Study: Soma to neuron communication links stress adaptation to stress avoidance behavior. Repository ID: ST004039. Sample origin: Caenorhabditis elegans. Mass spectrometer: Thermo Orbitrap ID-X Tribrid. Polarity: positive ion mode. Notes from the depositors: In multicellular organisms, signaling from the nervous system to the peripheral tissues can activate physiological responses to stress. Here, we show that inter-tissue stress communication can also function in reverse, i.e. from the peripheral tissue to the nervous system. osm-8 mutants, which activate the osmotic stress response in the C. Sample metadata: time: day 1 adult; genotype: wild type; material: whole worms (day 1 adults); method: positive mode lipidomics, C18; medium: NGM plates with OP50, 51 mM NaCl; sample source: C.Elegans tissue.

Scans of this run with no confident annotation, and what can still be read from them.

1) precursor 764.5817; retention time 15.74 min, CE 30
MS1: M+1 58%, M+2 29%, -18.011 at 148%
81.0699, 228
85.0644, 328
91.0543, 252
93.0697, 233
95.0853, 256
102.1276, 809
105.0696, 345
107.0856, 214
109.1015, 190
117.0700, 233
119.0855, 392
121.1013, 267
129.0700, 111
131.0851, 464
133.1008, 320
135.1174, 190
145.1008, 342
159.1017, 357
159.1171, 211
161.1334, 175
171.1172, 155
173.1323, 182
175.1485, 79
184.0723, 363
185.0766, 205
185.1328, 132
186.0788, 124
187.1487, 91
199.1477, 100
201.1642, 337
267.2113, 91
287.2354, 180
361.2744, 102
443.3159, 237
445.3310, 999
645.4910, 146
Small ions: 159.1017 C8H15O3+, 131.0851 C10H11+, 119.0855 C9H11+, 105.0696 C8H9+, 102.1276 C6H16N+.

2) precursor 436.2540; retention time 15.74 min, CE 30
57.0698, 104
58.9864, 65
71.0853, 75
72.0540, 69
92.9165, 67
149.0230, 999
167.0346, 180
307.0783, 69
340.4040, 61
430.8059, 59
Small ions: 71.0853 C5H11+, 57.0698 C4H9+. The spectrum may be mixed.

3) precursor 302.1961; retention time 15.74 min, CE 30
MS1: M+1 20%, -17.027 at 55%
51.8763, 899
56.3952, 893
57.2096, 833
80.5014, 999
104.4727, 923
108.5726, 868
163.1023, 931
Composition C15H28NO5+; not identified further. A better scan would help confirm this. Some main peaks are unassigned, so the spectrum may be mixed.

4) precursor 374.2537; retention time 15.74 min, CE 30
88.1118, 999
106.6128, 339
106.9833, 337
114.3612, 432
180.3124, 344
Best ion formula, uncertain: C19H36NO6+. A better scan would help confirm this. Some main peaks are unassigned, so the spectrum may be mixed. The spectrum may be mixed.

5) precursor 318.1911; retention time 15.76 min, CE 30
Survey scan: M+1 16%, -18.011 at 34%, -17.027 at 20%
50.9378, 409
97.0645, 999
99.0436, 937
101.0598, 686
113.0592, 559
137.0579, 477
Fragment formulas: 113.0592 C6H9O2+, 101.0598 C5H9O2+, 99.0436 C5H7O2+, 97.0645 C6H9O+. Best ion formula, uncertain: C15H28NO6+.

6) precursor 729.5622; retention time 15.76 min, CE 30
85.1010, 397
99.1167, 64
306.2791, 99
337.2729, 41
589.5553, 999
Best ion formula, uncertain: C41H79NO7P+. Class: Glycerophospholipids. What was isolated is the M+1 isotope of that ion.

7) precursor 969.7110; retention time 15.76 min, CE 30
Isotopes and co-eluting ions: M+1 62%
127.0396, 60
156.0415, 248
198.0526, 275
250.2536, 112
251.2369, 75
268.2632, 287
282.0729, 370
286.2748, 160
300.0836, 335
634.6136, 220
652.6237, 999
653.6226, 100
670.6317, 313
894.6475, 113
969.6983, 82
Main product ions: 652.6237 C41H82NO4+, 300.0836 C9H19NO8P+, 282.0729 C9H17NO7P+. Ion C50H102N2O13P+, likely [M+H]+ of C50H101N2O13P; structure open.
Structure candidates for C50H101N2O13P [M+H]+, most likely first: 0.26 PE-NMe-GlcCer 16:0(3OH,4OH,14Me)/24:0(2OH), CCCCCCCCCCCCCCCCCCCCCCC(O)C(=O)NC(COC1OC(COP(=O)(O)OCCNC)C(O)C(O)C1O)C(O)C(O)CCCCCCCCCCC(C)C; 0.74 something else

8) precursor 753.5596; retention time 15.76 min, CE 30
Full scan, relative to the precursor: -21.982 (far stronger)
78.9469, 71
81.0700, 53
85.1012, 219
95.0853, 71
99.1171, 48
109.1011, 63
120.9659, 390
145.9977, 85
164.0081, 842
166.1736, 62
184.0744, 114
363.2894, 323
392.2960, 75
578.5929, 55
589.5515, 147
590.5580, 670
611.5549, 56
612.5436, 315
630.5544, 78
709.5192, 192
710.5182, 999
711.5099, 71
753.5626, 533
Best ion formula, uncertain: C41H80NNaO7P+. Class: Glycerophospholipids. What was isolated is the M+1 isotope of that ion.

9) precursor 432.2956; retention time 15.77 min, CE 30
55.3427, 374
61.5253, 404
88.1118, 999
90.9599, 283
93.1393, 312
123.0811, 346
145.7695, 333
Best ion formula, uncertain: C22H42NO7+. A better scan would help confirm this. Some main peaks are unassigned, so the spectrum may be mixed. The spectrum may be mixed.

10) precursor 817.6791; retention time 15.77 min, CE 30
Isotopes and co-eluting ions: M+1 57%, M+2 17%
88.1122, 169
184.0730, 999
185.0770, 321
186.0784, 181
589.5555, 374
Probably PC O-38:2, C46H90NO7P, as [M+NH4]+.

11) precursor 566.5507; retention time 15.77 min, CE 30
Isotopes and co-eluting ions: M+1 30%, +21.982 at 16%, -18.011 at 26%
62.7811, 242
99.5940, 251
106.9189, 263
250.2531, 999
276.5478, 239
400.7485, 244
Composition C36H72NO3+; not identified further. Some main peaks are unassigned, so the spectrum may be mixed.

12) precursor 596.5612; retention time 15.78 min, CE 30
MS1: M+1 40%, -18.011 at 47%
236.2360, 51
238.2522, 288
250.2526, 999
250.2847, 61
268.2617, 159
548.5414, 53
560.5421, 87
Probably Cer 37:1;O3, C37H73NO4, as [M+H]+.

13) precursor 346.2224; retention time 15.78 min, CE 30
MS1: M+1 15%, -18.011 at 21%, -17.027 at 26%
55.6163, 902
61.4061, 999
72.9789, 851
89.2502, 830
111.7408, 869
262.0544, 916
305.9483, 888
Best ion formula, uncertain: C17H32NO6+. A better scan would help confirm this. Some main peaks are unassigned, so the spectrum may be mixed.

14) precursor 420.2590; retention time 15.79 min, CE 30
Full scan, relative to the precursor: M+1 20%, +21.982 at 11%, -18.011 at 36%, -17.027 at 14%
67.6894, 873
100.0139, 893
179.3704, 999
Best ion formula, uncertain: C20H38NO8+. A better scan would help confirm this. Some main peaks are unassigned, so the spectrum may be mixed.

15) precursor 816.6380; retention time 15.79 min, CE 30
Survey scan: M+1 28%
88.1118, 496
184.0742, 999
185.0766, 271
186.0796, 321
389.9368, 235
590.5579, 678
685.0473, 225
Best ion formula, uncertain: C46H89NO8P+. What was isolated is the M+2 isotope of that ion.

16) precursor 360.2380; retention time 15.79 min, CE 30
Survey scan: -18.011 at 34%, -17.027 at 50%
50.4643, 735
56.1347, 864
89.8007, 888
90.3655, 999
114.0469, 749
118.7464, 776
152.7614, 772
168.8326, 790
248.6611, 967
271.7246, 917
Best ion formula, uncertain: C18H34NO6+. This ion alone may not settle the call. Some main peaks are unassigned, so the spectrum may be mixed.
